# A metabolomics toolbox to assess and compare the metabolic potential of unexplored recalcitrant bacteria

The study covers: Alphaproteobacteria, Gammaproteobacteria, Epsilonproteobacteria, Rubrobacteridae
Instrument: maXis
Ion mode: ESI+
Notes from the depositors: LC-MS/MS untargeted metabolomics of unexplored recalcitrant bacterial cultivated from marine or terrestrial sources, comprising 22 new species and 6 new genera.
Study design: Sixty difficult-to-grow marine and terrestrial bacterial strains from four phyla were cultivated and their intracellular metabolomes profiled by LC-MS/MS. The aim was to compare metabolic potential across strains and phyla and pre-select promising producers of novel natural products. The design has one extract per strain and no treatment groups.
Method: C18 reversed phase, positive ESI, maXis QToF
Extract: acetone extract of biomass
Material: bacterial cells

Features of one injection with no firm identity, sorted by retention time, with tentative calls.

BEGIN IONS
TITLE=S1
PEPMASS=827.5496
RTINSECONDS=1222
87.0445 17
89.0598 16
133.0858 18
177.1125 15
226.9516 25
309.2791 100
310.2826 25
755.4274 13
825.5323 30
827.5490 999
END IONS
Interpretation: Fragments with one fitting formula: 133.0858 C6H13O3+, 89.0598 C4H9O2+, 87.0445 C4H7O2+. No confident formula. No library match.

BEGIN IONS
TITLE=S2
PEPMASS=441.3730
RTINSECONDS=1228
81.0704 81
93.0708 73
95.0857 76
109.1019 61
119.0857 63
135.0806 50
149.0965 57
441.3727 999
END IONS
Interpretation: C30H49O2+; most likely C30H48O2 as [M+H]+. No structure assigned. (p = 0.70).
Structure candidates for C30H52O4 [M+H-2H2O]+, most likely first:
  Protopanaxatriol, CC(C)=CCCC(C)(O)C1CCC2(C)C1C(O)CC1C3(C)CCC(O)C(C)(C)C3C(O)CC12C, p=13%
  something else, p=87%
Peaks:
  441.3727 = C30H49O2+ (precursor)
  149.0965 = C10H13O+
  135.0806 = C9H11O+
  119.0857 = C9H11+
  109.1019 = C8H13+
  95.0857 = C7H11+
  93.0708 = C7H9+
  81.0704 = C6H9+

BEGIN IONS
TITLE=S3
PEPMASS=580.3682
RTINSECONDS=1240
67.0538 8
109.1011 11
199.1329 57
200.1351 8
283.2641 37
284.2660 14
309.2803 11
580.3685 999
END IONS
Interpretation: Fragments with one fitting formula: 109.1011 C8H13+, 67.0538 C5H7+. No confident formula. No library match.

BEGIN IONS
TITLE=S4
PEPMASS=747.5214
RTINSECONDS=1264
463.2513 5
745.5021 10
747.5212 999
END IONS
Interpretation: Composition C38H76NaO12+; not identified further. This ion alone may not settle the call.

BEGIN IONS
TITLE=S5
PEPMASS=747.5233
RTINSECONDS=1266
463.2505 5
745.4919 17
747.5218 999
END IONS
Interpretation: Composition C38H76NaO12+; not identified further. This ion alone may not settle the call.

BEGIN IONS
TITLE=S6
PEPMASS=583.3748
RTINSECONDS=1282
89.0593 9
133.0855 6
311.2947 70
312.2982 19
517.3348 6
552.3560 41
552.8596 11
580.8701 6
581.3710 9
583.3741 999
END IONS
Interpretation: Fragments with one fitting formula: 89.0593 C4H9O2+. No confident formula. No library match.

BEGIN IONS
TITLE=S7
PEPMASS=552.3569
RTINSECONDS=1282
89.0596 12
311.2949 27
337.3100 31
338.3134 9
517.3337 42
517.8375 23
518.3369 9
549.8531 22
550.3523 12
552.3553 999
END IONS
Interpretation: Fragments with one fitting formula: 89.0596 C4H9O2+. No confident formula. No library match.

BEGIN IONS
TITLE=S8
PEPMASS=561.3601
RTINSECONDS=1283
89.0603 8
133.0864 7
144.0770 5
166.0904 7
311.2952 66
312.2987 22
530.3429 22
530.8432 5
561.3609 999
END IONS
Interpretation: Fragments with one fitting formula: 144.0770 C5H10N3O2+, 133.0864 C6H13O3+, 89.0603 C4H9O2+. No confident formula. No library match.

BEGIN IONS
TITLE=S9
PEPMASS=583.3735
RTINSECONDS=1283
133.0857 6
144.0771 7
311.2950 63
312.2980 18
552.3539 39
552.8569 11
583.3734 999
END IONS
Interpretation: Fragments with one fitting formula: 144.0771 C5H10N3O2+, 133.0857 C6H13O3+. No confident formula. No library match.

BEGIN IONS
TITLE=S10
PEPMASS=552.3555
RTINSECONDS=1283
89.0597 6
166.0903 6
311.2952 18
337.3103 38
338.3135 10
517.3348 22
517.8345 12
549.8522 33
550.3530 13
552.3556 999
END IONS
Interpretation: Fragments with one fitting formula: 89.0597 C4H9O2+. No confident formula. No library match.

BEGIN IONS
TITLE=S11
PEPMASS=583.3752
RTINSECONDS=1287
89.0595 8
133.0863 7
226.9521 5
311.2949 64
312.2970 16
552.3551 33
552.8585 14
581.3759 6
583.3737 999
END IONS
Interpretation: Fragments with one fitting formula: 133.0863 C6H13O3+, 89.0595 C4H9O2+. No confident formula. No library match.

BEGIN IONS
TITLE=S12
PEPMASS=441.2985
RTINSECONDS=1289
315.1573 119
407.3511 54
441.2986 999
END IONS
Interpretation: [M+Na]+ of C26H42O4; a weak lead is Diisononyl phthalate, CC(C)CCCCCCOC(=O)c1ccccc1C(=O)OCCCCCCC(C)C or something close to it. This scan alone may not settle the call. (p = 0.69).
Structure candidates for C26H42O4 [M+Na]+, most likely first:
  Diisononyl phthalate, CC(C)CCCCCCOC(=O)c1ccccc1C(=O)OCCCCCCC(C)C, p=46%
  Bis(3,5,5-trimethylhexyl) phthalate, CC(CCOC(=O)c1ccccc1C(=O)OCCC(C)CC(C)(C)C)CC(C)(C)C, p=11%
  bis(2,4-dimethylheptyl) benzene-1,2-dicarboxylate, CCCC(C)CC(C)COC(=O)c1ccccc1C(=O)OCC(C)CC(C)CCC, p=7%
  Dinonyl phthalate, CCCCCCCCCOC(=O)c1ccccc1C(=O)OCCCCCCCCC, p=5%
  Di(2,6-dimethyl-4-heptyl) phthalate, CC(C)CC(CC(C)C)OC(=O)c1ccccc1C(=O)OC(CC(C)C)CC(C)C, p=4%
  something else, p=27%
Peaks:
  441.2986 = C26H42NaO4+ (precursor)
  315.1573 = C17H24NaO4+

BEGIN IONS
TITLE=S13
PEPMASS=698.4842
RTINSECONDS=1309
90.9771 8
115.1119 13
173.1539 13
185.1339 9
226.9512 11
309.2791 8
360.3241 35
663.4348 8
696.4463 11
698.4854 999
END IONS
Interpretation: Fragments with one fitting formula: 173.1539 C10H21O2+, 115.1119 C7H15O+. No confident formula. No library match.

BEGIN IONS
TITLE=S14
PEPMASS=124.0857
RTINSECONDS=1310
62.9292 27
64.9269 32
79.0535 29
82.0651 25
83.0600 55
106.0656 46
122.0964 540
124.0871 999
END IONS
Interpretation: Fragments with one fitting formula: 83.0600 C4H7N2+. No confident formula. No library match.

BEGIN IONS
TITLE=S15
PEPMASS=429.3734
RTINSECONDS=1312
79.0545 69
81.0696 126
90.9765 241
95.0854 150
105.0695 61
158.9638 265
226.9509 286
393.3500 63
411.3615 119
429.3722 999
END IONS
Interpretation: Tentative composition C29H49O2+.

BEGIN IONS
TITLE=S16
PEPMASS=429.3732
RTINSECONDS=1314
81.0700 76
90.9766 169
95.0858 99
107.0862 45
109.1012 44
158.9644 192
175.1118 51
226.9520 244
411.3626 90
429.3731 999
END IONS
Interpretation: Tentative composition C29H49O2+.

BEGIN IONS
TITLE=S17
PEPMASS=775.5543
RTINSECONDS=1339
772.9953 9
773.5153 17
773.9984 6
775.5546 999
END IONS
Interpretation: Tentative composition C40H80NaO12+. This ion alone may not settle the call.

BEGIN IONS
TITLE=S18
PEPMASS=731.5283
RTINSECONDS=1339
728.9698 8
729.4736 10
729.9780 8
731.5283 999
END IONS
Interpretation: Tentative composition C38H76NaO11+. This ion alone may not settle the call.

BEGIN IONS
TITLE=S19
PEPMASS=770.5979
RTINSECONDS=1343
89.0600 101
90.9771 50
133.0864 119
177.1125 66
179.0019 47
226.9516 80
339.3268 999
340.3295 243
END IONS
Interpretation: C40H84NO12+; most likely C40H80O12 as [M+NH4]+. No structure assigned. (p = 0.83).
Structure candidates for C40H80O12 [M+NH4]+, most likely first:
  CCCCCCCCCCCCCCCCCCCC(=O)OCCOCCOCCOCCOCCOCCOCCOCCOCCOCCO (in silico), p=14%
  CCCCCCCCC=CCCCCCCCCOCCOCCOCCOCCOCCOCCOCCOCCOCCOCCOCCO (in silico), p=3%
  something else, p=83%
Peaks:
  339.3268 = C22H43O2+
  177.1125 = C8H17O4+
  133.0864 = C6H13O3+
  89.0600 = C4H9O2+

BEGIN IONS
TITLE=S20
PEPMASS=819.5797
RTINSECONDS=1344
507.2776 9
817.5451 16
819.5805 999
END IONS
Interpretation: Tentative composition C42H84NaO13+. This ion alone may not settle the call.

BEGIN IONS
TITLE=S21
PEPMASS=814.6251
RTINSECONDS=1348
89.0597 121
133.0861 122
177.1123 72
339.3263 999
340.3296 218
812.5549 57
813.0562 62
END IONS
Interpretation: C42H88NO13+; most likely C42H84O13 as [M+NH4]+. No structure assigned. (p = 0.83).
Structure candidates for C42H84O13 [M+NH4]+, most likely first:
  CCCCCCCCCCCCCCCCCCCC(=O)OCCOCCOCCOCCOCCOCCOCCOCCOCCOCCOCCO (in silico), p=19%
  something else, p=81%
Peaks:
  339.3263 = C22H43O2+
  177.1123 = C8H17O4+
  133.0861 = C6H13O3+
  89.0597 = C4H9O2+

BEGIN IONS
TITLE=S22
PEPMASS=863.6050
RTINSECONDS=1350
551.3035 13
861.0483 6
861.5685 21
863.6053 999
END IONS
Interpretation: Tentative composition C44H88NaO14+. This ion alone may not settle the call.

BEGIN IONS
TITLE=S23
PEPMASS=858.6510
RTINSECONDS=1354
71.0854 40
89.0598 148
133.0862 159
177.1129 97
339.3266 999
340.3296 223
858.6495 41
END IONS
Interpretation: C44H92NO14+; most likely C44H88O14 as [M+NH4]+. No structure assigned. (p = 0.88).
Structure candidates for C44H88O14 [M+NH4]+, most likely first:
  CCCCCCCCCCCCCCCCCCCC(=O)OCCOCCOCCOCCOCCOCCOCCOCCOCCOCCOCCOCCO (in silico), p=18%
  CCCCCCCCC=CCCCCCCCCOCCOCCOCCOCCOCCOCCOCCOCCOCCOCCOCCOCCOCCO (in silico), p=3%
  something else, p=79%
Peaks:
  858.6495 = C44H92NO14+ (precursor)
  339.3266 = C22H43O2+
  177.1129 = C8H17O4+
  133.0862 = C6H13O3+
  89.0598 = C4H9O2+
  71.0854 = C5H11+

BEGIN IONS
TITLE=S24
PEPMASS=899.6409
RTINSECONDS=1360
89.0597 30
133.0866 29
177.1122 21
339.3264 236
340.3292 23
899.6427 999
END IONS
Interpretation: Fragments with one fitting formula: 133.0866 C6H13O3+, 89.0597 C4H9O2+. No confident formula. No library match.

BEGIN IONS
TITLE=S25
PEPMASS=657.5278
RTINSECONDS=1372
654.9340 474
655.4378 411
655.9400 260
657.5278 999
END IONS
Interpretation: Reads as inorganic or metal-containing ion. (p = 0.80)

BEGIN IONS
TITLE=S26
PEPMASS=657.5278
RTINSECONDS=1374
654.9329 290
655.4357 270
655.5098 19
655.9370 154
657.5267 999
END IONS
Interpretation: Reads as inorganic or metal-containing ion. (p = 0.80)

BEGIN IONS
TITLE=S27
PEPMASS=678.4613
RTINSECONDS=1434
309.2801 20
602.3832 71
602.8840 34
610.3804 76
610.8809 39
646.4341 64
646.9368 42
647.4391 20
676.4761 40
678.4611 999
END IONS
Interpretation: Precursor loses CH4O to 646.4341. No confident formula. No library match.

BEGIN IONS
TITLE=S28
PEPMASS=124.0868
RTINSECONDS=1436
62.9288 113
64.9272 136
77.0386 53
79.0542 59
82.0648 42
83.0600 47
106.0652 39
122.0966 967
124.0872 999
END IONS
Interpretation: Tentative composition C6H10N3+. This spectrum alone may not be enough to confirm it.

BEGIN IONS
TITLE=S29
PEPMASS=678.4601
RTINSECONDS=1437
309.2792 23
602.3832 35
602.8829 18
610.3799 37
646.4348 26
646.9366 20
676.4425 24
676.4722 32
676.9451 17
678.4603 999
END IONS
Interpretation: Precursor loses CH4O to 646.4348. No confident formula. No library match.

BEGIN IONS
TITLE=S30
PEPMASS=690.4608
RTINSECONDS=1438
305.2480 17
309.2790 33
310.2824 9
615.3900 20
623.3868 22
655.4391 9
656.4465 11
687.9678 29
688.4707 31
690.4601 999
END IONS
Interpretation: No confident formula. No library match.

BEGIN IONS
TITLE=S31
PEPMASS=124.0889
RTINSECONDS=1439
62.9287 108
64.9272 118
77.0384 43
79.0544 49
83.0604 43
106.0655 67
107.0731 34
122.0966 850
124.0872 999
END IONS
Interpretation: Fragments with one fitting formula: 83.0604 C4H7N2+, 79.0544 C6H7+. No confident formula. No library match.

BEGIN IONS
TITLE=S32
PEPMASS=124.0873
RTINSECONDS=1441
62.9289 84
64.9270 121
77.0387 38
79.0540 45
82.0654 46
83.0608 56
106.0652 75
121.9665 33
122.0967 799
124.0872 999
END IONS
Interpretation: Tentative composition C6H10N3+.

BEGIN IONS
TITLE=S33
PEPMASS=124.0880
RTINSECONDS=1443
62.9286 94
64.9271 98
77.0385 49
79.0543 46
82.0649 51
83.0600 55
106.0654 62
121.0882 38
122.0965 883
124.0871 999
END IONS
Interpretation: Fragments with one fitting formula: 83.0600 C4H7N2+, 82.0649 C5H8N+, 79.0543 C6H7+, 77.0385 C6H5+. No confident formula. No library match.

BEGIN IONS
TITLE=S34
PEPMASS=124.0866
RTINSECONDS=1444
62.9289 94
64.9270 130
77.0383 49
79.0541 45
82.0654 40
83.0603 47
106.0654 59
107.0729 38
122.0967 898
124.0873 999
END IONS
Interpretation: Tentative composition C6H10N3+. This spectrum alone may not be enough to confirm it.
